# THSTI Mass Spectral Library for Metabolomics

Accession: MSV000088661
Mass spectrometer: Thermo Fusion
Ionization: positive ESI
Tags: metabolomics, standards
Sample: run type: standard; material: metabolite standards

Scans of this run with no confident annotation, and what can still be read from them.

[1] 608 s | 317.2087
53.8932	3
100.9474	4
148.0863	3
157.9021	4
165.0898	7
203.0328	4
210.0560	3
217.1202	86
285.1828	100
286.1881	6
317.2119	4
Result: Candidate ion formulas, none certain: C18H30NaO3+ 0.17. Neutral losses: CH4O to 285.1828.

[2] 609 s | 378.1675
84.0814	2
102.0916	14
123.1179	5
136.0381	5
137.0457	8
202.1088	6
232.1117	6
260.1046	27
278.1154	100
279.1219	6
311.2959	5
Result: Tentative composition C21H25NNaO4+. Confidence 0.61.
Fragment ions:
278.1154 C16H17NNaO2+ loss of C5H8O2
260.1046 C16H15NNaO+ loss of C5H10O3
232.1117 C17H14N+ loss of C4H11NaO4
202.1088 C9H16NO4+ loss of C12H9Na
136.0381 C5H7NNaO2+
123.1179 C9H15+
102.0916 C5H12NO+
Possible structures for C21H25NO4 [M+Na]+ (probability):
COC(=O)C(Cc1ccc(-c2ccccc2)cc1)NC(=O)OC(C)(C)C 11%
something else 89%

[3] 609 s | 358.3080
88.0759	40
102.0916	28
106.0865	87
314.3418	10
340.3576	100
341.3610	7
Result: Small ions: 106.0865 C4H12NO2+, 102.0916 C5H12NO+, 88.0759 C4H10NO+.

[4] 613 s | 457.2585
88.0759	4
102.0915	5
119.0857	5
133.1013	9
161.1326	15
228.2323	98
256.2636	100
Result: Tentative composition C27H37O6+. Another ion of the same compound would help confirm this. Much of the strong signal is not assigned to this ion.

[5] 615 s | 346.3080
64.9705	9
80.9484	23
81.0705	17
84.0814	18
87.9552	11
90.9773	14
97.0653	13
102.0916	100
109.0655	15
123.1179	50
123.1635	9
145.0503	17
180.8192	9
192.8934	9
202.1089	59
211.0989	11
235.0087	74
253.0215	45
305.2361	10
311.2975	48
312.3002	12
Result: The ion is C21H41NNaO+. Another ion of the same compound would help confirm this. Much of the strong signal is not assigned to this ion.

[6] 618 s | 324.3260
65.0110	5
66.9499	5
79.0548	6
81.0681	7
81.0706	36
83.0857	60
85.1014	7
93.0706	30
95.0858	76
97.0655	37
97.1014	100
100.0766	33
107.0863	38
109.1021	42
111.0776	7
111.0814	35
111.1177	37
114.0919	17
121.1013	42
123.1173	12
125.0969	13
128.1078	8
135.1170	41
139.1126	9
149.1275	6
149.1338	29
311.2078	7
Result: Tentatively the lipid FA 21:1 amide (C21H41NO, [M+H]+). Confidence 0.54.
Fragment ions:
139.1126 C9H15O+ loss of C12H27N
135.1170 C10H15+ loss of C11H27NO
128.1078 C7H14NO+ loss of C14H28
125.0969 C8H13O+ loss of C13H29N
123.1173 C9H15+
121.1013 C9H13+
114.0919 C6H12NO+
111.1177 C8H15+
111.0814 C7H11O+
109.1021 C8H13+
107.0863 C8H11+
100.0766 C5H10NO+
97.1014 C7H13+
97.0655 C6H9O+
95.0858 C7H11+
93.0706 C7H9+
85.1014 C6H13+
83.0857 C6H11+
81.0706 C6H9+
79.0548 C6H7+

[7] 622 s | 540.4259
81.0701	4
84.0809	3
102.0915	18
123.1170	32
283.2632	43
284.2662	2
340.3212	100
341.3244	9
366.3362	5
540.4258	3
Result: Ion C31H58NO6+, likely [M+H]+ of C31H57NO6; structure open. Confidence 0.81.
Fragment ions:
540.4258 precursor
340.3212 C21H42NO2+
283.2632 C18H35O2+
123.1170 C9H15+
102.0915 C5H12NO+
Possible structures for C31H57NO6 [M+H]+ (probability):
CCCCCCCCCCCCCCCC(=O)OCCN1C(C)(C)CC(OC(=O)CCC(=O)O)CC1(C)C (in silico) 23%
something else 77%

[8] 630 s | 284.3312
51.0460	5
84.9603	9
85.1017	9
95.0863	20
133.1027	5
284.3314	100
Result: The ion is C19H42N+.

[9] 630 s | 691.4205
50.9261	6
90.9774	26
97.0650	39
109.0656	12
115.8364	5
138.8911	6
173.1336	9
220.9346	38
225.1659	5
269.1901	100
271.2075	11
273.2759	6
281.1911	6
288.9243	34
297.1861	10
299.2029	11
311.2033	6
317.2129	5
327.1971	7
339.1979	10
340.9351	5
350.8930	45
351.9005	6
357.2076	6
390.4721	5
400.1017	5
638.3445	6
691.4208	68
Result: Tentative composition C42H59O8+.

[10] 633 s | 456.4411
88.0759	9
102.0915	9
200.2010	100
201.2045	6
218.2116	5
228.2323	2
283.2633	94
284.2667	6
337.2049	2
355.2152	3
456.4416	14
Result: Tentative composition C28H58NO3+. This scan alone may not settle the call. Confidence 0.81.
Fragment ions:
456.4416 precursor
283.2633 C18H35O2+ loss of C10H23NO
218.2116 C12H28NO2+
200.2010 C12H26NO+
102.0915 C5H12NO+
88.0759 C4H10NO+

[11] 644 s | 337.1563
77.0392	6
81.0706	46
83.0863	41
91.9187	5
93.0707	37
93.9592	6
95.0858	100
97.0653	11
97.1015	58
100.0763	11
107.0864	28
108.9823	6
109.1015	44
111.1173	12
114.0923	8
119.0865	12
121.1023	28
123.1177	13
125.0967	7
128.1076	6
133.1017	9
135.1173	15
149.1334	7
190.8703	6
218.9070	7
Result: Tentative composition C20H26KO2+. Another ion of the same compound would help confirm this. Confidence 0.71.
Fragment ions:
149.1334 C11H17+ loss of C9H9KO2
135.1173 C10H15+
133.1017 C10H13+
125.0967 C8H13O+
123.1177 C9H15+
121.1023 C9H13+
119.0865 C9H11+
111.1173 C8H15+
109.1015 C8H13+
107.0864 C8H11+
97.1015 C7H13+
97.0653 C6H9O+
95.0858 C7H11+
93.0707 C7H9+
83.0863 C6H11+
81.0706 C6H9+
77.0392 C6H5+

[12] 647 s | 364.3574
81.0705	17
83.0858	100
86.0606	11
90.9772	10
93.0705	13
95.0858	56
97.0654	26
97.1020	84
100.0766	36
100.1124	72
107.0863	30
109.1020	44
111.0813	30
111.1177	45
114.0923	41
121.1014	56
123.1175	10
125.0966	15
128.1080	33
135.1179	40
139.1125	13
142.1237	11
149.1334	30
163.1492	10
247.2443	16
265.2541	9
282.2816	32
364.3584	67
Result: Ion C24H46NO+, likely [M+H]+ of C24H45NO; structure open. Confidence 0.86.
Fragment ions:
364.3584 precursor
163.1492 C12H19+
149.1334 C11H17+
142.1237 C8H16NO+
139.1125 C9H15O+
135.1179 C10H15+
128.1080 C7H14NO+
125.0966 C8H13O+
123.1175 C9H15+
121.1014 C9H13+
114.0923 C6H12NO+
111.1177 C8H15+
111.0813 C7H11O+
109.1020 C8H13+
107.0863 C8H11+
100.1124 C6H14N+
100.0766 C5H10NO+
97.1020 C7H13+
97.0654 C6H9O+
95.0858 C7H11+
93.0705 C7H9+
86.0606 C4H8NO+
83.0858 C6H11+
81.0705 C6H9+

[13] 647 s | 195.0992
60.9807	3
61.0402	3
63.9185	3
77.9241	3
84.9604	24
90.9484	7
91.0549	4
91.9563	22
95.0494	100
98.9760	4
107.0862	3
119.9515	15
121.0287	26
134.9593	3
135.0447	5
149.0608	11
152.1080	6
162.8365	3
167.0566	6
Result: No confident match or formula.

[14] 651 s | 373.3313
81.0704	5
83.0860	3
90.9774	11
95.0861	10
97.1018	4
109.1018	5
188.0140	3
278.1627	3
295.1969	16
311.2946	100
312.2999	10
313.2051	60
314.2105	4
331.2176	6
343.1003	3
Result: Tentative composition C22H45O4+. The call may need more than this one scan. Confidence 0.59.
Fragment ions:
311.2946 C20H39O2+ loss of C2H6O2
109.1018 C8H13+
95.0861 C7H11+
81.0704 C6H9+
Possible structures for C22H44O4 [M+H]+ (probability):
2-(2-hydroxyethoxy)ethyl octadecanoate, CCCCCCCCCCCCCCCCCC(=O)OCCOCCO 41%
something else 59%

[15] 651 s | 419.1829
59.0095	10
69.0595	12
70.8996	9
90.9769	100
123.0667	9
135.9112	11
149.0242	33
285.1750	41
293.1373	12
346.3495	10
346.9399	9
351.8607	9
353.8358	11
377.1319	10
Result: Tentative composition C24H28NaO5+. Another ion of the same compound would help confirm this.

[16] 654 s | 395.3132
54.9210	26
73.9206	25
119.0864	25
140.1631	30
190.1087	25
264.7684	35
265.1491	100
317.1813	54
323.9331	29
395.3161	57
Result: The ion is C22H44NaO4+. Another ion of the same compound would help confirm this.

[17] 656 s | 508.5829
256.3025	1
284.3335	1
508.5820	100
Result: Tentative composition C35H74N+. This scan alone may not settle the call.

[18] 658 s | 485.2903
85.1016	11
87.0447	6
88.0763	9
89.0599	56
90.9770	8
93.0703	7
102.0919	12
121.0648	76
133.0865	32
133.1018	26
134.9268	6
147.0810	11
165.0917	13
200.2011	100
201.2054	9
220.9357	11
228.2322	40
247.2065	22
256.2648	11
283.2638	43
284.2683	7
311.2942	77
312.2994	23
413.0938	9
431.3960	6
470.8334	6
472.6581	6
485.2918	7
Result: Tentative composition C29H41O6+. Another ion of the same compound would help confirm this. Confidence 0.72.
Fragment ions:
485.2918 precursor
283.2638 C18H35O2+
247.2065 C17H27O+
165.0917 C10H13O2+
147.0810 C10H11O+
133.1018 C10H13+
121.0648 C8H9O+
93.0703 C7H9+
87.0447 C4H7O2+
85.1016 C6H13+

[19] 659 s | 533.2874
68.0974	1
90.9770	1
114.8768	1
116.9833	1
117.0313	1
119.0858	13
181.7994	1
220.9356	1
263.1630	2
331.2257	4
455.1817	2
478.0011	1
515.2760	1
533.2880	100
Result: Small ions: 119.0858 C9H11+.
